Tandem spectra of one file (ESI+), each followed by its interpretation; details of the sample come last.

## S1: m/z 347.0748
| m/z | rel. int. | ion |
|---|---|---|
| 288.0618 | 999 | C15H12O6+• |
| 273.0389 | 682 | C14H9O6+ loss of C3H6O2 |
| 271.0593 | 595 | C15H11O5+ loss of C2H4O3 |
| 75.0265 | 345 |  |
| 60.0450 | 254 |  |
| 303.0848 | 224 | C16H15O6+ loss of CO2 |
| 243.0643 | 220 | C14H11O4+ |
| 301.0692 | 216 | C16H13O6+ loss of CH2O2 |
| 304.2295 | 190 |  |
| 287.0540 | 169 | C15H11O6+ loss of C2H4O2 |
| 272.0648 | 154 |  |
| 285.0751 | 132 | C16H13O5+ loss of CH2O3 |
| 273.0744 | 121 |  |
| 289.0659 | 108 |  |
| 93.0368 | 103 |  |
| 228.0411 | 98 |  |
| 286.2184 | 97 |  |
| 155.1064 | 83 |  |
| 117.0729 | 82 |  |
| 274.0423 | 68 |  |
| 261.0753 | 66 | C14H13O5+ loss of C3H2O3 |
| 315.0500 | 64 | C16H11O7+ loss of CH4O |
| 121.0648 | 58 | C8H9O+ |
| 109.1014 | 55 |  |
| 88.0761 | 49 |  |
| 284.2862 | 49 |  |
| 305.2318 | 47 |  |
| 81.0701 | 44 | C6H9+ |
| 93.0701 | 42 | C7H9+ |
| 310.3084 | 42 |  |
| 255.0276 | 40 |  |
| 302.2954 | 40 |  |
| 195.1376 | 40 |  |
| 259.0607 | 40 |  |
| 149.1325 | 39 |  |
| 67.0547 | 38 |  |
What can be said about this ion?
C17H15O8+; most likely C17H14O8 as [M+H]+. No structure assigned. Estimated probability 0.76. tR 8.3 min.

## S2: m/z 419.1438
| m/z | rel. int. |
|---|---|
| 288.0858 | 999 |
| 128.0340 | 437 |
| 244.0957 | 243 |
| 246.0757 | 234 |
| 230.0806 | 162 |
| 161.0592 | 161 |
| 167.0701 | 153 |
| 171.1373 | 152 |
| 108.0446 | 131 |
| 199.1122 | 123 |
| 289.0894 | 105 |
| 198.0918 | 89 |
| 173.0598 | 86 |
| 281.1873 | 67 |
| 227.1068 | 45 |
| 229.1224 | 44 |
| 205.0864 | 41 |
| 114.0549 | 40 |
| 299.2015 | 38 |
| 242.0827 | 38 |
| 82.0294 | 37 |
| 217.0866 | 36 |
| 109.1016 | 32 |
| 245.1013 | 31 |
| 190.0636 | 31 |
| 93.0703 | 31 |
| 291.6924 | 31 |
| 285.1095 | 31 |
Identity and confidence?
Low-mass fragments fit 128.0340 C5H6NO3+, 108.0446 C6H6NO+. Ranked ion formulas (unconfirmed): C20H23N2O8+ (score 0.43, explains 89%). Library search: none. tR 8.4 min.

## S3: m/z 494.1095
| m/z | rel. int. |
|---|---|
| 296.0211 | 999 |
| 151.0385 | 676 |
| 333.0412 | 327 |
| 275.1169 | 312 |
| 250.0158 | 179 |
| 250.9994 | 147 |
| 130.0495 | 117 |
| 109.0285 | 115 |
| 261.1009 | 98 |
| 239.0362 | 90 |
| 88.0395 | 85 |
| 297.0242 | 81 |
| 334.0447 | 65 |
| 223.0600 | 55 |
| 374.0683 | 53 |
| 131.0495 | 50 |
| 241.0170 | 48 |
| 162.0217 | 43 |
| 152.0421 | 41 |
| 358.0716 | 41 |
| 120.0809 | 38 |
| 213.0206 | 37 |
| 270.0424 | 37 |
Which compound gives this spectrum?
Low-mass fragments fit 130.0495 C5H8NO3+, 109.0285 C6H5O2+, 88.0395 C3H6NO2+. No confident formula. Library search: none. tR 8.4 min.

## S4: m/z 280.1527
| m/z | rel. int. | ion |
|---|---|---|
| 263.1269 | 999 | C15H19O4+ loss of NH3 |
| 149.0229 | 799 | C8H5O3+ |
| 150.0263 | 111 |  |
| 264.1306 | 110 |  |
| 217.1217 | 94 | C14H17O2+ loss of CH5NO2 |
| 201.1269 | 84 | C14H17O+ loss of CH5NO3 |
| 245.1162 | 82 | C15H17O3+ loss of H2O + NH3 |
| 57.0706 | 69 | C4H9+ |
| 219.1373 | 48 | C14H19O2+ loss of CH3NO2 |
| 81.0703 | 43 | C6H9+ |
Best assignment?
C15H22NO4+; most likely C15H18O4 as [M+NH4]+. No structure assigned. Estimated probability 0.83. tR 8.4 min.

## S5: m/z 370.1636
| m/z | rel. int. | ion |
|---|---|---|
| 296.0209 | 999 |  |
| 199.1107 | 416 | C14H15O+ |
| 250.0168 | 408 |  |
| 284.1280 | 373 | C17H18NO3+ loss of C4H6O2 |
| 324.1596 | 294 | C20H22NO3+ loss of CH2O2 |
| 119.0858 | 263 | C9H11+ |
| 107.0857 | 218 | C8H11+ |
| 221.0444 | 205 | C11H9O5+ |
| 241.0165 | 196 |  |
| 95.0858 | 195 | C7H11+ |
| 147.0800 | 119 | C10H11O+ |
| 159.0800 | 112 | C11H11O+ |
| 227.1067 | 107 | C15H15O2+ |
| 254.1171 | 106 | C16H16NO2+ |
| 230.0800 | 105 |  |
| 81.0702 | 101 | C6H9+ |
| 93.0703 | 100 | C7H9+ |
| 184.0745 | 98 |  |
| 241.1223 | 96 | C16H17O2+ |
| 131.0853 | 94 | C10H11+ |
| 270.1123 | 94 | C16H16NO3+ |
| 352.1557 | 93 |  |
| 306.1495 | 92 | C20H20NO2+ loss of CH2O2 + H2O |
| 167.0699 | 87 | C9H11O3+ |
| 137.0595 | 83 | C8H9O2+ |
| 84.0448 | 81 | C4H6NO+ |
| 125.0956 | 80 | C8H13O+ |
| 67.0547 | 80 | C5H7+ |
| 353.2208 | 75 |  |
| 307.1305 | 75 |  |
| 279.1394 | 74 |  |
| 133.1012 | 71 | C10H13+ |
| 124.0390 | 70 | C6H6NO2+ |
| 261.1260 | 69 |  |
| 173.0960 | 67 | C12H13O+ |
| 137.0952 | 67 | C9H13O+ |
Which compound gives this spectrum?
Best ion formula, uncertain: C21H24NO5+. Estimated probability 0.61. tR 8.4 min.

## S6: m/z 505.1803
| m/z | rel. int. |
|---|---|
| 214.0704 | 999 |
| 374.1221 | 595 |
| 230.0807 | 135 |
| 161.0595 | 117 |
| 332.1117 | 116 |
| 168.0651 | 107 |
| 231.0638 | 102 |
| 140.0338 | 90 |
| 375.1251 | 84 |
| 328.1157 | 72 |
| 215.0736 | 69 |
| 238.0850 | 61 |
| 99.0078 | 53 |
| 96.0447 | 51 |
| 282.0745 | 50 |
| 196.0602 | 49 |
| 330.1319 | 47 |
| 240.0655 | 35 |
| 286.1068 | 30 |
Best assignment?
Low-mass fragments fit 140.0338 C6H6NO3+, 99.0078 C4H3O3+, 96.0447 C5H6NO+. No confident formula. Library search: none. tR 8.4 min.

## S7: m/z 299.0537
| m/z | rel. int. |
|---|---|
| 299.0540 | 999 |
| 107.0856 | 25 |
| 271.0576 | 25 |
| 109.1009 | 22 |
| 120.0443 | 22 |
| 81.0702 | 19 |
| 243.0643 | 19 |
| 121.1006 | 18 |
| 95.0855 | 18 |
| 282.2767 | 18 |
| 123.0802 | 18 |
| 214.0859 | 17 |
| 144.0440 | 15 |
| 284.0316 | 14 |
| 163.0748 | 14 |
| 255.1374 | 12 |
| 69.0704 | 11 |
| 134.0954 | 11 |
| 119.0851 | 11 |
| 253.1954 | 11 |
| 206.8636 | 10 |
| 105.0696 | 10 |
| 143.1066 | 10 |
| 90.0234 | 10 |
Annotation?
Best ion formula, uncertain: C16H11O6+. This ion alone may not settle the call. tR 8.5 min.

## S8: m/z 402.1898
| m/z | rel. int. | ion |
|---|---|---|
| 199.1111 | 999 | C14H15O+ |
| 175.1111 | 570 | C12H15O+ |
| 217.1211 | 366 |  |
| 227.1055 | 358 |  |
| 171.0800 | 227 | C12H11O+ |
| 143.0858 | 205 | C11H11+ |
| 171.1168 | 193 | C13H15+ |
| 245.1178 | 184 | C15H17O3+ |
| 219.1383 | 170 | C14H19O2+ |
| 119.0856 | 164 | C9H11+ |
| 181.1013 | 141 | C14H13+ |
| 236.0923 | 139 | C12H14NO4+ |
| 145.1011 | 135 | C11H13+ |
| 324.1592 | 135 | C20H22NO3+ loss of C2H6O3 |
| 288.0869 | 127 | C15H14NO5+ |
| 147.0800 | 120 | C10H11O+ |
| 102.0554 | 113 |  |
| 159.0802 | 111 | C11H11O+ |
| 200.1154 | 63 |  |
| 209.0950 | 62 | C15H13O+ |
| 188.0546 | 61 | C7H10NO5+ |
| 259.1319 | 60 | C16H19O3+ |
| 261.1273 | 59 | C19H17O+ |
| 306.1490 | 58 | C20H20NO2+ loss of C2H8O4 |
| 193.0856 | 55 | C11H13O3+ |
| 304.1316 | 55 |  |
| 263.1054 | 54 |  |
| 231.0644 | 54 | C13H11O4+ |
| 173.1315 | 53 | C13H17+ |
| 131.0852 | 53 | C10H11+ |
| 108.0443 | 53 |  |
| 287.1020 | 52 |  |
| 207.1177 | 52 |  |
| 81.0703 | 50 | C6H9+ |
| 109.1012 | 49 | C8H13+ |
| 93.0700 | 49 | C7H9+ |
Identity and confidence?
C22H28NO6+; most likely C22H24O6 as [M+NH4]+. No structure assigned. Estimated probability 0.83. tR 8.5 min.

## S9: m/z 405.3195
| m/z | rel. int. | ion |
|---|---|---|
| 333.2772 | 999 |  |
| 81.0702 | 704 | C6H9+ |
| 95.0858 | 599 | C7H11+ |
| 135.1167 | 533 | C10H15+ |
| 121.1011 | 527 | C9H13+ |
| 149.1320 | 474 | C11H17+ |
| 109.1012 | 438 | C8H13+ |
| 67.0547 | 400 | C5H7+ |
| 93.0701 | 371 | C7H9+ |
| 107.0857 | 370 | C8H11+ |
| 163.1474 | 321 | C12H19+ |
| 351.2887 | 275 | C22H39O3+ loss of 3 H2O |
| 334.2805 | 234 |  |
| 133.1011 | 225 | C10H13+ |
| 315.2665 | 214 |  |
| 71.0860 | 214 | C5H11+ |
| 79.0545 | 210 | C6H7+ |
| 83.0857 | 184 | C6H11+ |
| 105.0702 | 174 | C8H9+ |
| 274.1070 | 173 |  |
| 85.1015 | 167 | C6H13+ |
| 97.1014 | 165 | C7H13+ |
| 123.1170 | 164 | C9H15+ |
| 147.1165 | 164 | C11H15+ |
| 125.0958 | 154 | C8H13O+ |
| 161.1320 | 105 | C12H17+ |
| 119.0854 | 102 | C9H11+ |
| 57.0704 | 94 | C4H9+ |
| 157.1004 | 92 | C12H13+ |
| 229.1441 | 92 |  |
| 198.1487 | 89 |  |
| 111.0804 | 88 | C7H11O+ |
| 69.0704 | 87 | C5H9+ |
| 55.0549 | 85 | C4H7+ |
| 167.1423 | 85 | C11H19O+ |
| 114.0549 | 83 |  |
Which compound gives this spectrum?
C22H45O6+; most likely C22H44O6 as [M+H]+. No structure assigned. Class: Fatty Acyls. Estimated probability 0.96. tR 8.5 min.
Ranked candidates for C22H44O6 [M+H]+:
  3,5,10,14,15-pentahydroxy-12,16-dimethylicosan-2-one, CCCCC(C)C(O)C(O)CC(C)CC(O)CCCCC(O)CC(O)C(C)=O (11%)
  9,10,12,13-tetrahydroxydocosanoic acid, CCCCCCCCCC(O)C(O)CC(O)C(O)CCCCCCCC(=O)O (6%)
  CCCCCCCC(O)C(O)CCC(O)C(O)CCCCCCCCC(=O)O (in silico) (5%)
  not listed (78%)

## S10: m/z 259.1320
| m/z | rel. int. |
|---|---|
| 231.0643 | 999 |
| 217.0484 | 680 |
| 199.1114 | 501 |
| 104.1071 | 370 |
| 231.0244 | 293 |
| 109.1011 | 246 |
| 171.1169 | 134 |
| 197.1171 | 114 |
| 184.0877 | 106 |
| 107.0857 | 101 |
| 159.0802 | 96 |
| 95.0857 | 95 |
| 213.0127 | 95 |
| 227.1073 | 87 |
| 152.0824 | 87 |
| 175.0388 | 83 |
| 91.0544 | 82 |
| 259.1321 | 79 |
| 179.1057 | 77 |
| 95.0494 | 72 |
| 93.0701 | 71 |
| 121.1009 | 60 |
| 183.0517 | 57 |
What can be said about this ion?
Best ion formula, uncertain: C16H19O3+. tR 8.6 min.

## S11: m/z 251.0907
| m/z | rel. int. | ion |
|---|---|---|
| 205.0853 | 999 | C12H13O3+ loss of CH2O2 |
| 251.0903 | 755 | precursor |
| 149.0228 | 430 | C8H5O3+ |
| 233.1163 | 219 |  |
| 59.0498 | 188 | C3H7O+ |
| 215.1058 | 181 |  |
| 197.0956 | 168 |  |
| 151.0385 | 97 | C8H7O3+ |
| 206.0884 | 93 |  |
| 181.0856 | 80 | C10H13O3+ loss of C3H2O2 |
| 177.0540 | 78 | C10H9O3+ loss of C3H6O2 |
| 81.0700 | 61 | C6H9+ |
| 233.0795 | 58 |  |
| 191.0693 | 57 | C11H11O3+ loss of C2H4O2 |
| 101.0596 | 56 | C5H9O2+ |
| 177.0901 | 56 | C11H13O2+ loss of C2H2O3 |
| 187.1110 | 36 |  |
| 153.0896 | 34 |  |
| 236.0664 | 32 |  |
Annotation?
C13H15O5+; most likely C13H14O5 as [M+H]+. No structure assigned. Estimated probability 0.87. tR 8.6 min.

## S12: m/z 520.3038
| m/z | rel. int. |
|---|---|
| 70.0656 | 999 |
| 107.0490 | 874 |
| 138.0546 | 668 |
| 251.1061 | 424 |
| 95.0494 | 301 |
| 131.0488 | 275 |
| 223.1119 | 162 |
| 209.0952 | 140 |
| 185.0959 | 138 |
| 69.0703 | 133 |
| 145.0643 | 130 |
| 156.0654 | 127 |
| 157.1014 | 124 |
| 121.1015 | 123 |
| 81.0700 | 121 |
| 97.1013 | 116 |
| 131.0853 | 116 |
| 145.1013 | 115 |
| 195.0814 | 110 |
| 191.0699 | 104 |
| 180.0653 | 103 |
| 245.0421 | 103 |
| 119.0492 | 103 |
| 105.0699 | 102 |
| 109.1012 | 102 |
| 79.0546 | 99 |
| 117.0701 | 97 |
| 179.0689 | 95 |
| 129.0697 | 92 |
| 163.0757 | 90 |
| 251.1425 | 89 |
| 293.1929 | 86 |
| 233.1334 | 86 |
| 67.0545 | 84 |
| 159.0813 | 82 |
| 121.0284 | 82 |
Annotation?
Ranked ion formulas (unconfirmed): C32H42NO5+ (score 0.79, explains 96%). If C32H42NO5+: peaks explained: 251.1425 C18H19O+, 251.1061 C17H15O2+, 223.1119 C16H15O+, 209.0952 C15H13O+, 191.0699 C11H11O3+, 185.0959 C13H13O+, 180.0653 C9H10NO3+, 163.0757 C10H11O2+, 159.0813 C11H11O+, 157.1014 C12H13+, 156.0654 C7H10NO3+, 145.1013 C11H13+, 145.0643 C10H9O+, 138.0546 C7H8NO2+, 131.0853 C10H11+, 131.0488 C9H7O+, 129.0697 C10H9+, 121.1015 C9H13+, 121.0284 C7H5O2+, 119.0492 C8H7O+, 117.0701 C9H9+, 109.1012 C8H13+, 107.0490 C7H7O+, 105.0699 C8H9+, 97.1013 C7H13+, 95.0494 C6H7O+, 81.0700 C6H9+, 79.0546 C6H7+, 70.0656 C4H8N+, 69.0703 C5H9+, 67.0545 C5H7+. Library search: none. tR 8.6 min.

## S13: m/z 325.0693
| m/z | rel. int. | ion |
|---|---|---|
| 325.0688 | 999 | precursor |
| 223.0745 | 166 | C15H11O2+ |
| 279.0640 | 107 | C17H11O4+ loss of CH2O2 |
| 307.0582 | 58 |  |
| 251.0694 | 53 | C16H11O3+ loss of C2H2O3 |
| 107.0491 | 45 | C7H7O+ |
| 233.0594 | 39 | C16H9O2+ loss of C2H4O4 |
| 231.0655 | 21 |  |
| 306.0972 | 16 |  |
| 119.0490 | 16 | C8H7O+ |
| 161.0229 | 12 | C9H5O3+ |
| 211.0951 | 10 |  |
| 292.9312 | 10 |  |
| 91.0545 | 10 | C7H7+ |
| 62.0632 | 8 |  |
| 80.0950 | 7 |  |
What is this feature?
C18H13O6+; most likely C18H12O6 as [M+H]+. No structure assigned. Estimated probability 0.80. tR 8.6 min.
Ranked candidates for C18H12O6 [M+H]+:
  Atromentin, O=C1C(O)=C(c2ccc(O)cc2)C(=O)C(O)=C1c1ccc(O)cc1 (22%)
  O=C1OC(=Cc2ccc(O)cc2)C(=O)C(c2ccc(O)cc2)=C1O (9%)
  Fluostatin C, CC12OC1C(O)c1c(cc(O)c3c1C(=O)c1cccc(O)c1-3)C2=O (7%)
  not listed (62%)

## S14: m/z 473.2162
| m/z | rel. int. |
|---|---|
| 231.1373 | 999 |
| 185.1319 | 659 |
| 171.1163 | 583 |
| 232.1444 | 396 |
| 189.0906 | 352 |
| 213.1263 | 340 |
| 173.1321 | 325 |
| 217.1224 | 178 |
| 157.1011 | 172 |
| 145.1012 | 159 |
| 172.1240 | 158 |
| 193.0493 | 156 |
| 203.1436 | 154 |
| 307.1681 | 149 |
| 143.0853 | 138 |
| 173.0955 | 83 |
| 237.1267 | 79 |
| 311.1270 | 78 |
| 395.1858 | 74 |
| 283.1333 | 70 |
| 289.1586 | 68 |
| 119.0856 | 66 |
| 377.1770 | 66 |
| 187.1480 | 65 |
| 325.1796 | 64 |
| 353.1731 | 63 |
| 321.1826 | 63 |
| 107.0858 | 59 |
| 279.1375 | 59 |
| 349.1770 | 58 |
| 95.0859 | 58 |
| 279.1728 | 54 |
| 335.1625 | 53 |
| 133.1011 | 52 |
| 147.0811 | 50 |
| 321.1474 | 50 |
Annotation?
Low-mass fragments fit 173.1321 C13H17+, 171.1163 C13H15+, 157.1011 C12H13+, 145.1012 C11H13+, 143.0853 C11H11+, 133.1011 C10H13+, 119.0856 C9H11+, 107.0858 C8H11+, 95.0859 C7H11+. Ranked ion formulas (unconfirmed): C27H29N4O4+ (score 0.15, explains 100%). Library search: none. tR 8.7 min.

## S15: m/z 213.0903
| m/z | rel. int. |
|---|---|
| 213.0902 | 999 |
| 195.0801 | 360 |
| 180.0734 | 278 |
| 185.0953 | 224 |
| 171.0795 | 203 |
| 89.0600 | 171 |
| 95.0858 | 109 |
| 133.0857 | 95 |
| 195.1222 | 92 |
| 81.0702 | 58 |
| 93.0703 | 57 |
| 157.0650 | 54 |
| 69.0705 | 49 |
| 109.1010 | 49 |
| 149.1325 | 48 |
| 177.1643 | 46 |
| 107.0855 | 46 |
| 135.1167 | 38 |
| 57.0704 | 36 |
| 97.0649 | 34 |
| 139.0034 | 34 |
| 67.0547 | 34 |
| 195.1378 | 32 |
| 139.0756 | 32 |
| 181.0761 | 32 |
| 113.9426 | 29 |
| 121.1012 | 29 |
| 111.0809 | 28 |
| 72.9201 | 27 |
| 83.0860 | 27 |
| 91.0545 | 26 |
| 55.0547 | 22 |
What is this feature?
Ion formula C14H13O2+; adduct and structure open. tR 8.8 min.

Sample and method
The study covers: Bacteria, Fungi
Mass spectrometer: Q Exactive Plus
Sample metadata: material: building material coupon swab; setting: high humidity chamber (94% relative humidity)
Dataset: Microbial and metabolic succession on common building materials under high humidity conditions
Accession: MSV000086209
